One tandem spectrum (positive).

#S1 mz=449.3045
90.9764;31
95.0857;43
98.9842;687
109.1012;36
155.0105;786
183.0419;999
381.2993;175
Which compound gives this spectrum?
Candidate ion formulas, none certain: C23H46O6P+ 0.12. tR 11.3 min.

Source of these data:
The study covers: Homo sapiens, Solanum lycopersicum
Instrument: Q Exactive
Preparation in this study: Extraction in 70/30 MeOH/water, Oasis HLB SPE, resuspended with amitriptyline internal standard. UHPLC Kinetex C18 or C18 polar column, water/acetonitrile with formic acid, Q Exactive positive mode, data-dependent MS2.
Material: mixture of extracts
Method: C18-polar chromatography, positive mode, Q Exactive
Extract: 70/30 methanol/water, SPE
Group: mixture percent fecal 1_fecal 2_tomato_serum: 50_0_50_0
Title: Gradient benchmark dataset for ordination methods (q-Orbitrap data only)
